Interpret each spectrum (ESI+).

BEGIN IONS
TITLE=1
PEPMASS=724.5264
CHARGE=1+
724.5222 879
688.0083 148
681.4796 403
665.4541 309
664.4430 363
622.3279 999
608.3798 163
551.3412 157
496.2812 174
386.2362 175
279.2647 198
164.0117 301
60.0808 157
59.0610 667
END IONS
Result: The ion is C39H76NNaO7P+. This ion alone may not settle the call. It comes off at 6.2 min.

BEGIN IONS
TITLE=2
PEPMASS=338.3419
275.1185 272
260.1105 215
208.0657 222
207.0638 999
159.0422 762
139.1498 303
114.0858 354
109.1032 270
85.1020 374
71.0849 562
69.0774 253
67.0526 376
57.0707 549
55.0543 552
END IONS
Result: Tentative composition C22H44NO+. Some main peaks are unassigned, so the spectrum may be mixed. It comes off at 5.4 min.

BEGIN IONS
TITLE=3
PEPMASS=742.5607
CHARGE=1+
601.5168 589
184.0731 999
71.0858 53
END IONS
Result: Low-mass fragments fit 71.0858 C5H11+. Candidate ion formulas, none certain: C45H76NO7+, score 0.43. It comes off at 5.5 min.

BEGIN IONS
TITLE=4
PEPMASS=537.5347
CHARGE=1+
299.3058 336 C18H39N2O+
282.2789 999 C18H36NO+
281.2945 244 C18H37N2+
254.2420 46
END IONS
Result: Tentatively N-[2-(hexadecanoylamino)ethyl]hexadecanamide, CCCCCCCCCCCCCCCC(=O)NCCNC(=O)CCCCCCCCCCCCCCC or a related isomer (C34H68N2O2, [M+H]+). Class: Fatty Acyls. It comes off at 6.0 min.
Chance of each structure for C34H68N2O2 [M+H]+: N-[2-(hexadecanoylamino)ethyl]hexadecanamide, CCCCCCCCCCCCCCCC(=O)NCCNC(=O)CCCCCCCCCCCCCCC, p=0.56; CCCCCCCCCCCCCCCCCC(=O)NCCNC(=O)CCCCCCCCCCCCC (in silico), p=0.04; other, p=0.40

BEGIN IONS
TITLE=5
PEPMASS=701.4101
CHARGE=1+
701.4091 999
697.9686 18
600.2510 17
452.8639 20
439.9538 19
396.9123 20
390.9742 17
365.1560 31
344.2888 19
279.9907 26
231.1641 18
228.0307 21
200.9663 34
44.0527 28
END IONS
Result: Tentative composition C42H63KO4P+. This ion alone may not settle the call. It comes off at 6.1 min.

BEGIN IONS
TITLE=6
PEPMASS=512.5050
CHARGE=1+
414.8404 71
410.2428 69
385.4066 64
283.2624 542 C18H35O2+
256.3215 89
256.2628 999 C16H34NO+
145.0542 128
117.0904 62 C6H13O2+
105.1093 378
95.0821 69
80.9682 84
80.9462 71
45.9169 92
45.0448 293
END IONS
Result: Tentative composition C32H66NO3+. It comes off at 4.8 min.

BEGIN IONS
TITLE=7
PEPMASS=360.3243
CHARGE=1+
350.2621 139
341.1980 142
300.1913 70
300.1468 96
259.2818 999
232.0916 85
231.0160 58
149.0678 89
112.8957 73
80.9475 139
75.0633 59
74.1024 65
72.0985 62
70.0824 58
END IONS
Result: The ion is C22H43NNaO+. This ion alone may not settle the call. Some main peaks are unassigned, so the spectrum may be mixed. It comes off at 3.9 min.

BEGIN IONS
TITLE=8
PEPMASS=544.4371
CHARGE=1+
519.4531 83
501.3257 114
437.1529 96
303.1578 732 C18H23O4+
277.2651 76
209.1615 116
209.1141 570
165.0898 999 C10H13O2+
163.1243 142
121.0977 94
121.0645 475 C8H9O+
117.0729 89
81.0651 199
57.0686 973
END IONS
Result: Tentative composition C34H58NO4+. It comes off at 4.3 min.

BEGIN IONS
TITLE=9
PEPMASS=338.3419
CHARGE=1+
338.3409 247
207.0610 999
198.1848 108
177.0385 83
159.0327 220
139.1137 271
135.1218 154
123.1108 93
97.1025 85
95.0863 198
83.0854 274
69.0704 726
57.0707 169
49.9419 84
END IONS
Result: The ion is C22H44NO+. It comes off at 4.6 min.

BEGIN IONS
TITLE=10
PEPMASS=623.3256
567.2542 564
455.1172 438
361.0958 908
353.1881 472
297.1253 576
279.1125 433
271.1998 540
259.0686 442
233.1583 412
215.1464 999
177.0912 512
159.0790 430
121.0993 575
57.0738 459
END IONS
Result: Tentative composition C33H53O7P2+. This ion alone may not settle the call. It comes off at 5.4 min.

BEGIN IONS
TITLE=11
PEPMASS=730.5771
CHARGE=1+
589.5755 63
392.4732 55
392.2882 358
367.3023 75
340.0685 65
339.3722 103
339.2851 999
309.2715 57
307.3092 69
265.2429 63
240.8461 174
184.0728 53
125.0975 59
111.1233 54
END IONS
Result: The ion is C41H81NO7P+. Some main peaks are unassigned, so the spectrum may be mixed. It comes off at 6.9 min.

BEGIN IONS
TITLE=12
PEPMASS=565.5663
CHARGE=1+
565.5616 68 C36H73N2O2+ precursor
547.5527 41 C36H71N2O+ loss of H2O
327.3358 434 C20H43N2O+
310.3087 608 C20H40NO+
309.3250 440 C20H41N2+
299.3057 514 C18H39N2O+
282.2762 999
281.2909 472
END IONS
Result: The ion is C36H73N2O2+. Class: Fatty Acyls. It comes off at 6.6 min.

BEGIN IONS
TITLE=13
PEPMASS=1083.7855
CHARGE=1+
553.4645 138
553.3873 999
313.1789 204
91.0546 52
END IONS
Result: The ion is C60H116NaO10S2+. This ion alone may not settle the call. Some main peaks are unassigned, so the spectrum may be mixed. It comes off at 4.6 min.

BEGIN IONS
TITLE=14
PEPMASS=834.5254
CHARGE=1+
834.5222 431 C44H78NNaO10P+ precursor
747.5050 101
649.5181 254 C43H69O4+
627.5242 208
207.9973 999 C3H8NNaO6P+
184.0642 74
129.8865 56
120.9638 44
69.9133 52
59.0521 57
END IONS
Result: Tentative composition C44H78NNaO10P+. Class: Glycerophospholipids. It comes off at 5.1 min.

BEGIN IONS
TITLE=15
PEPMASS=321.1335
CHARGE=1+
289.9502 74
277.9955 46
272.3260 50
207.1337 90
207.0636 999 C11H11O4+
168.9628 50
164.9327 45
159.1128 54
159.0441 298 C10H7O2+
150.9237 69
123.1159 71 C9H15+
102.0583 132
91.0489 54
88.1129 50
END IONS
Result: Tentatively mycophenolic acid, COc1c(C)c2c(c(O)c1CC=C(C)CCC(=O)O)C(=O)OC2 or a related isomer (C17H20O6, [M+H]+). Class: Isocoumarans. It comes off at 4.0 min.
Chance of each structure for C17H20O6 [M+H]+: mycophenolic acid, COc1c(C)c2c(c(O)c1CC=C(C)CCC(=O)O)C(=O)OC2, p=0.43; COc1c(C)c2c(c(O)c1CCC(C)=CCC(=O)O)C(=O)OC2, p=0.17; COc1c(C)c2c(c(O)c1CC=CCCCC(=O)O)C(=O)OC2, p=0.10; COc1c(C)c2c(c(O)c1CC=CCC(C)C(=O)O)C(=O)OC2, p=0.04; COc1c(C)c2c(c(O)c1CCC=CCCC(=O)O)C(=O)OC2, p=0.04; other, p=0.22

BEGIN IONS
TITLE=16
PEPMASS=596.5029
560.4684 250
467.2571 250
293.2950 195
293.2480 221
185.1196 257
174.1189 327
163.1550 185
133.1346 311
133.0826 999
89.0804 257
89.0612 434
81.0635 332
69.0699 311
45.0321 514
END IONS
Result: Low-mass fragments fit 163.1550 C6H19N4O+, 69.0699 C5H9+. It comes off at 3.8 min.

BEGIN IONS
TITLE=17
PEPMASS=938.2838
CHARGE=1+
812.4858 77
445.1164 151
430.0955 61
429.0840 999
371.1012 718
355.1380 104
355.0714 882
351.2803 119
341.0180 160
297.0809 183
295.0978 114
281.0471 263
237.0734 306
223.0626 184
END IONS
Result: Likely siloxane background ion. It comes off at 6.2 min.

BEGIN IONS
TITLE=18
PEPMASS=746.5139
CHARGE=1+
746.5087 999 C41H74NNaO7P+ precursor
704.4695 75
703.4667 373 C39H69NaO7P+ loss of C2H5N
605.4788 193
584.5532 30
583.4829 106
524.7240 40
463.2324 43
279.2691 34
184.0716 114
164.0087 184 C2H8NNaO4P+
146.0016 40
120.9632 122
93.0683 33
END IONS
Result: Probably PE O-36:5, C41H74NO7P, as [M+Na]+. This ion alone may not settle the call. It comes off at 5.5 min.

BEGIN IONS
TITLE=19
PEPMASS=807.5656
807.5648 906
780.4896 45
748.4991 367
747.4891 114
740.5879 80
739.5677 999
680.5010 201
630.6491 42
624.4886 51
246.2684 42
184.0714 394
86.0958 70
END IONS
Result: Tentative composition C44H82NNaO8P+. The selected precursor is its M+1 isotope peak. It comes off at 5.2 min.

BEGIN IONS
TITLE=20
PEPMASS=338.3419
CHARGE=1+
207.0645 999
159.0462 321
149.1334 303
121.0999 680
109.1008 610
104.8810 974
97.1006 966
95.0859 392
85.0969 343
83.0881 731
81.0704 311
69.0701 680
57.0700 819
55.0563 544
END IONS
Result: The ion is C22H44NO+. Some main peaks are unassigned, so the spectrum may be mixed. It comes off at 4.0 min.

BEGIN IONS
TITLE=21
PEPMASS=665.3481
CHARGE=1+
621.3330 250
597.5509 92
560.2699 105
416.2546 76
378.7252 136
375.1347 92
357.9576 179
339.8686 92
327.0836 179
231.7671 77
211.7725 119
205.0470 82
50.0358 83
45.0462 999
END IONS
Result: Unknown. It comes off at 3.9 min.

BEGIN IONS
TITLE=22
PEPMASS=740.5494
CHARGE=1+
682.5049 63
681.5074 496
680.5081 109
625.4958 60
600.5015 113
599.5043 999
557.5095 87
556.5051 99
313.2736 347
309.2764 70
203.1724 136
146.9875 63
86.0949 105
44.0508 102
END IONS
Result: Tentative composition C38H78NO12+. The call may need more than this one scan. It comes off at 5.2 min.

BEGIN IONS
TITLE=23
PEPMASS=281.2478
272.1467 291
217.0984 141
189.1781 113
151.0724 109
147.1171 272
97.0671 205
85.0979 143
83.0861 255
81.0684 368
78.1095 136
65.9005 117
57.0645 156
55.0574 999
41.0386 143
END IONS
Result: Tentative composition C18H33O2+. Some main peaks are unassigned, so the spectrum may be mixed. It comes off at 3.8 min.

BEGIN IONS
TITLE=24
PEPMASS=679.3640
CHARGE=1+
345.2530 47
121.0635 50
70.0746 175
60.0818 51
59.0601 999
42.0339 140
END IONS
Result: Low-mass fragments fit 59.0601 C2H7N2+, 42.0339 C2H4N+. It comes off at 4.0 min.

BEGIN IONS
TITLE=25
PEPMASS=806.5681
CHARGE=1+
806.5666 999 C44H82NNaO8P+ precursor
747.4902 252 C41H73NaO8P+ loss of C3H9N
739.5715 43
624.4993 35
623.4967 211
621.6060 17
601.5183 16 C39H69O4+
527.8223 20
526.3221 21 C26H50NNaO6P+
465.2310 19
184.0708 17
146.9812 38 C2H5NaO4P+
93.0521 16
86.0960 53 C5H12N+
END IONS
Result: Probably PC 36:3, C44H82NO8P, as [M+Na]+. It comes off at 5.2 min.

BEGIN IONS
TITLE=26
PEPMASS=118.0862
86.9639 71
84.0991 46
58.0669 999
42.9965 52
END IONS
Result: The ion is C5H12NO2+. Some main peaks are unassigned, so the spectrum may be mixed. It comes off at 5.2 min.

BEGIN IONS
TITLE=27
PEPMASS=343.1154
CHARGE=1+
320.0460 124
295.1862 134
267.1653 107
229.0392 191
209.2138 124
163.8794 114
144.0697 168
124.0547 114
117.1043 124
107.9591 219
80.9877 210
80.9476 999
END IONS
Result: The ion is C17H20NaO6+. This ion alone may not settle the call. Some main peaks are unassigned, so the spectrum may be mixed. It comes off at 4.0 min.

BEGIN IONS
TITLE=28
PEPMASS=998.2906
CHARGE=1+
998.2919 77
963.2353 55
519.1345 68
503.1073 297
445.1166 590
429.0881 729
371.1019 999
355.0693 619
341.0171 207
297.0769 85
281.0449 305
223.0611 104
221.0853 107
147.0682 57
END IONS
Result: Likely siloxane background ion. It comes off at 5.7 min.

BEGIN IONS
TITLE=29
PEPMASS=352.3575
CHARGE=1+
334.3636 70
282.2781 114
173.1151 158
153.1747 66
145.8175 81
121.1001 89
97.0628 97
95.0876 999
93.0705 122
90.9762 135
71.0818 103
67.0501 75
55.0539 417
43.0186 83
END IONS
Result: Low-mass fragments fit 121.1001 C9H13+, 55.0539 C4H7+, 43.0186 C2H3O+. It comes off at 4.1 min.

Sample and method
Preparation in this study: Urine frozen at -80 C; analysed by Q-TOF LC-MS/MS in positive mode; pooled group samples injected at two volumes.
Study design: Urine metabolomics of patients with minimal change disease and focal segmental glomerulosclerosis compared with healthy controls, to understand glomerular disease pathophysiology. These runs are pooled urine samples per group acquired for MS/MS in positive mode.
This injection: method: Q-TOF LC-MS/MS positive mode; run type: pooled QC
Study: Metabolomics Workbench ST000329 - GNPS - Minimal change disease and focal segmental sclerosis in urine
Accession: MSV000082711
